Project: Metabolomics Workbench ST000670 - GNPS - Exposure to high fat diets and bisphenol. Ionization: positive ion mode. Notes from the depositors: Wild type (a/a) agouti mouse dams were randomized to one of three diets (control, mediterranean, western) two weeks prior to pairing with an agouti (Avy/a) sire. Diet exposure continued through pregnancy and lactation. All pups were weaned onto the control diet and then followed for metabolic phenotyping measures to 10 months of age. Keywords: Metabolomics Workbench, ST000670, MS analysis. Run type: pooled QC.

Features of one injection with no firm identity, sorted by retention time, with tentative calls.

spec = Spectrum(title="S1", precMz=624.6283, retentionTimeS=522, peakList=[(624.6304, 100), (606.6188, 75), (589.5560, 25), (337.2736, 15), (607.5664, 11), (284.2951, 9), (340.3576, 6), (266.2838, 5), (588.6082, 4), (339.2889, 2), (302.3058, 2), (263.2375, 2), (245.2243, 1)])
Tentatively the lipid Cer 40:0;O2 (C40H81NO3, [M+H]+).
Peaks:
- m/z 266.2838 C18H36N+
- m/z 284.2951 C18H38NO+
- m/z 340.3576 C22H46NO+
- m/z 588.6082 C40H78NO+
- m/z 606.6188 C40H80NO2+

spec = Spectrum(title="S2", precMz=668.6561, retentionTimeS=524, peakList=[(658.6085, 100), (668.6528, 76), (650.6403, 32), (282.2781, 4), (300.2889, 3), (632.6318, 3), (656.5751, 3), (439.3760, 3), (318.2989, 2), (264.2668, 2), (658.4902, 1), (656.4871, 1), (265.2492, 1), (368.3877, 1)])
The ion is C42H86NO4+.

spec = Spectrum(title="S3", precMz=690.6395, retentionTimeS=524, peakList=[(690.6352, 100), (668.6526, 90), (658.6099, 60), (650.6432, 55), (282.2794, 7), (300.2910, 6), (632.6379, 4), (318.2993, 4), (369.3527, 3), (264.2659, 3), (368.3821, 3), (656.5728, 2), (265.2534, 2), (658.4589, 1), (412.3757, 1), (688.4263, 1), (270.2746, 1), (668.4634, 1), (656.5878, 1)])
The ion is C42H85NNaO4+. Another ion of the same compound would help confirm this.
Peaks:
- m/z 282.2794 C18H36NO+
- m/z 300.2910 C18H38NO2+
- m/z 318.2993 C18H40NO3+
- m/z 632.6379 C42H82NO2+
- m/z 650.6432 C42H84NO3+
- m/z 658.6099 C41H81NNaO3+
- m/z 690.6352 precursor

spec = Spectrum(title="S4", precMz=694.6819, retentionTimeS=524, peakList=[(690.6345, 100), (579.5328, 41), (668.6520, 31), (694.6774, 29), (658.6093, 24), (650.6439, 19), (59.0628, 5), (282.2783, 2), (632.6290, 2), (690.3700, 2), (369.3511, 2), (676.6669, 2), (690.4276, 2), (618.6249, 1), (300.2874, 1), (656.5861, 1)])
Likely inorganic or metal-containing ion.

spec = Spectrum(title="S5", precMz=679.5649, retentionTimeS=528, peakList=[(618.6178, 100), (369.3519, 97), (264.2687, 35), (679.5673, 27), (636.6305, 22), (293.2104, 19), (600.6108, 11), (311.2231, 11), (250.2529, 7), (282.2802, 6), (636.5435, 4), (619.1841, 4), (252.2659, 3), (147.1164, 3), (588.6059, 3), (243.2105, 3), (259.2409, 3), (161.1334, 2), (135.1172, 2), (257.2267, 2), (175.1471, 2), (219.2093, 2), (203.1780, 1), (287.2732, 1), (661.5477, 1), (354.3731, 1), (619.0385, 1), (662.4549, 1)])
The ion is C45H75O4+. Some main peaks are unassigned, so the spectrum may be mixed.

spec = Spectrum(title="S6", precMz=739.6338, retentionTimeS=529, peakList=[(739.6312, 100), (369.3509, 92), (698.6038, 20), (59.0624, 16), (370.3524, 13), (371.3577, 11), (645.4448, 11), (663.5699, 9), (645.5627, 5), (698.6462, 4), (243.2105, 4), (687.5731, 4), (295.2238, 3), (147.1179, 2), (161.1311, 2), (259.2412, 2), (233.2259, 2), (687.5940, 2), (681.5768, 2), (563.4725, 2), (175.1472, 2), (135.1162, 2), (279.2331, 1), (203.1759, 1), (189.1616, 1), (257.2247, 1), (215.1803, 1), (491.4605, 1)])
Tentative composition C47H83N2O4+. Another ion of the same compound would help confirm this.
Peaks:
- m/z 243.2105 C18H27+
- m/z 369.3509 C27H45+
- m/z 645.5627 C45H73O2+
- m/z 663.5699 C45H75O3+
- m/z 698.6038 C45H80NO4+
- m/z 739.6312 precursor

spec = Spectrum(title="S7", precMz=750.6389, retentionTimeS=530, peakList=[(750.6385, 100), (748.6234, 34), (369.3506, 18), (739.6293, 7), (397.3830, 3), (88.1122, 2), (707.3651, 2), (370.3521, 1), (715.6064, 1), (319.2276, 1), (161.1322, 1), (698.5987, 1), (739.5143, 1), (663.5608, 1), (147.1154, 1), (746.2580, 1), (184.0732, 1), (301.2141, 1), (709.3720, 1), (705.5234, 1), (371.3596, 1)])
Small ions: 88.1122 C5H14N+. Ranked ion formulas (unconfirmed): C49H84NO4+ 0.39.

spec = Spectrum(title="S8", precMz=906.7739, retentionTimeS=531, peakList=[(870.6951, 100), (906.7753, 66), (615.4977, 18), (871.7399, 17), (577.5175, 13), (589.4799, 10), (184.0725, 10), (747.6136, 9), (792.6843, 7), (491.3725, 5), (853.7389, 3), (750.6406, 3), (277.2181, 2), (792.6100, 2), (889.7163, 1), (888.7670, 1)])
The ion is C55H104NO8+. A better scan would help confirm this. Some main peaks are unassigned, so the spectrum may be mixed.

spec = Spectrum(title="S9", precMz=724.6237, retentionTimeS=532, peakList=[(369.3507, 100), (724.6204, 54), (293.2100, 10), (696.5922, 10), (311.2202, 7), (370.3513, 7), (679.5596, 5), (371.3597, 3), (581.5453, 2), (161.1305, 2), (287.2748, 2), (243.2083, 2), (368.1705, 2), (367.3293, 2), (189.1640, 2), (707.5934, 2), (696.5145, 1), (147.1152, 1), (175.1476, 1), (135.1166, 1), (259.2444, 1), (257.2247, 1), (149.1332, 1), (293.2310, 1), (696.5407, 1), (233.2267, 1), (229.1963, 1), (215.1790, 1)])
Tentative composition C47H82NO4+. A better scan would help confirm this.
Peaks:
- m/z 293.2100 C18H29O3+
- m/z 311.2202 C18H31O4+
- m/z 369.3507 C27H45+
- m/z 696.5922 C45H78NO4+
- m/z 724.6204 precursor

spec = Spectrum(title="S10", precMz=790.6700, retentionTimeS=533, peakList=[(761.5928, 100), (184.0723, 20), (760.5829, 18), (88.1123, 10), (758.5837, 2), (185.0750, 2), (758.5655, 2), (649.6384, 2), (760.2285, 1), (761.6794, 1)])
Tentative composition C45H93NO7P+.

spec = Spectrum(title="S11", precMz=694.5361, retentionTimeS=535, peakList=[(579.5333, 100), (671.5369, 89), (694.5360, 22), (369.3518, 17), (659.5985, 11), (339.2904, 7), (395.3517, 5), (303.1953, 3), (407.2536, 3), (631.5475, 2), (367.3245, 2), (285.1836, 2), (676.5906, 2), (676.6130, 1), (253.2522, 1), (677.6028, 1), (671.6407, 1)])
Tentative composition C37H77NO8P+.

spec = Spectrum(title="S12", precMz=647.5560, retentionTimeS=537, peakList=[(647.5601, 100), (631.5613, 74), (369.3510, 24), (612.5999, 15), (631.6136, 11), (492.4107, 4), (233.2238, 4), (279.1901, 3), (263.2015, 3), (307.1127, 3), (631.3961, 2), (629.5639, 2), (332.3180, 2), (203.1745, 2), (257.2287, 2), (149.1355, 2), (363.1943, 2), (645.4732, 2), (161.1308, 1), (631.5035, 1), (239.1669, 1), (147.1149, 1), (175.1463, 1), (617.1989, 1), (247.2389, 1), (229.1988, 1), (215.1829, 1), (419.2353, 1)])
Tentative composition C39H76NaO5+. Another ion of the same compound would help confirm this.

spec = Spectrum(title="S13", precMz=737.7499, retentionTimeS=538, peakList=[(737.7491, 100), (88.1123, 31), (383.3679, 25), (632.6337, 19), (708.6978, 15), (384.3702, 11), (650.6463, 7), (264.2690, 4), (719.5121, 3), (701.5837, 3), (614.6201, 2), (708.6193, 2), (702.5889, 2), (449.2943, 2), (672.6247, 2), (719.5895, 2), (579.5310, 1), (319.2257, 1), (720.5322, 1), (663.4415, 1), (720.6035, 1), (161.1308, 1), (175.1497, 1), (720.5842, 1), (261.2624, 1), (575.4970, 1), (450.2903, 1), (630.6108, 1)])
Small ions: 88.1123 C5H14N+. Ranked ion formulas (unconfirmed): C47H97N2O3+ 0.26.

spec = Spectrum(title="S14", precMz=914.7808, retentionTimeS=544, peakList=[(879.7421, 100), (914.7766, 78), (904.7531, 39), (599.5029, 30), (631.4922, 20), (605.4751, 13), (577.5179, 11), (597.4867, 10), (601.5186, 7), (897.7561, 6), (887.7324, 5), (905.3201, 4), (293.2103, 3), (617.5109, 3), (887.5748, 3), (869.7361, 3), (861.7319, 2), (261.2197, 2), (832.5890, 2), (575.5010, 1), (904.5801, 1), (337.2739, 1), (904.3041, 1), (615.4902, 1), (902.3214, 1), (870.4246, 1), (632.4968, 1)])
Tentative composition C57H104NO7+.
Peaks:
- m/z 577.5179 C37H69O4+
- m/z 597.4867 C39H65O4+
- m/z 599.5029 C39H67O4+
- m/z 601.5186 C39H69O4+
- m/z 605.4751 C37H65O6+
- m/z 631.4922 C39H67O6+
- m/z 879.7421 C57H99O6+
- m/z 897.7561 C57H101O7+
- m/z 914.7766 precursor

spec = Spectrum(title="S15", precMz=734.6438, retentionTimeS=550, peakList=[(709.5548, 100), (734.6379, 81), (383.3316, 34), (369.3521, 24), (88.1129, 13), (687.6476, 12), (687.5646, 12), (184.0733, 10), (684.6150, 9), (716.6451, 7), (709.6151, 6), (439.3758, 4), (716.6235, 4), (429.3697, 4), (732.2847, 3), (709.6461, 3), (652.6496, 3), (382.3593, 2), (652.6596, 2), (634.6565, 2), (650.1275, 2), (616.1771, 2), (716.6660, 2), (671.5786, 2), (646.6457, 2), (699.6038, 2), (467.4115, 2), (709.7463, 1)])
Tentative composition C49H84NO3+. A better scan would help confirm this.

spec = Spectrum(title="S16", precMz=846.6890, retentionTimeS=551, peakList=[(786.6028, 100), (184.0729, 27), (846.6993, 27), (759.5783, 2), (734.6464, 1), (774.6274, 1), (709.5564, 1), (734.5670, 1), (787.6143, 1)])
Tentative composition C48H97NO8P+. A better scan would help confirm this. Some main peaks are unassigned, so the spectrum may be mixed.

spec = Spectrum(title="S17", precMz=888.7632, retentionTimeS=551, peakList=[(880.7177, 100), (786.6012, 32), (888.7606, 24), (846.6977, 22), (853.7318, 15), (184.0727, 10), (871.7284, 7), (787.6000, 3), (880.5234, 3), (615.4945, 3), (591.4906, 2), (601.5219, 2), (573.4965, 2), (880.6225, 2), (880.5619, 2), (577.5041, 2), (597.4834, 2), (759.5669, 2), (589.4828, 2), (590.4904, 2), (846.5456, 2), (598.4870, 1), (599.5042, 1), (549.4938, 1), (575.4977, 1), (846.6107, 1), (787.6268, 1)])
The ion is C55H102NO7+. A better scan would help confirm this. Some main peaks are unassigned, so the spectrum may be mixed.

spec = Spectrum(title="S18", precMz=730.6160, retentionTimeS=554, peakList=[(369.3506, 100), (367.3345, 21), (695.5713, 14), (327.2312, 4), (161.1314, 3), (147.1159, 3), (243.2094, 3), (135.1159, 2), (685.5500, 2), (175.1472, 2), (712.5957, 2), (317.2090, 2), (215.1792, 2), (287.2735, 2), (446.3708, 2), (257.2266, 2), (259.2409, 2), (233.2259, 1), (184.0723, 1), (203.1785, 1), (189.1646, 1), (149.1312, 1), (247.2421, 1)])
Probably CE 22:6;O, C49H76O3, as [M+NH4]+.
Peaks:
- m/z 367.3345 C27H43+
- m/z 369.3506 C27H45+
- m/z 695.5713 C49H75O2+

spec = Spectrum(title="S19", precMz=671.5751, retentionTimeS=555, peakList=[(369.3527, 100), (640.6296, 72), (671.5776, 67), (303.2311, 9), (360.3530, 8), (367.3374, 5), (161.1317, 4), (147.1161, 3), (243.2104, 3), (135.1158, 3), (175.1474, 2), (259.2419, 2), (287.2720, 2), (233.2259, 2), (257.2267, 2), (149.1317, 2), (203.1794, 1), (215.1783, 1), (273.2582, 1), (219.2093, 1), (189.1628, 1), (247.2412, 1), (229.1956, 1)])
Tentatively the lipid CE 20:5 (C47H74O2, [M+H]+).
Peaks:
- m/z 303.2311 C20H31O2+
- m/z 367.3374 C27H43+
- m/z 369.3527 C27H45+
- m/z 671.5776 precursor
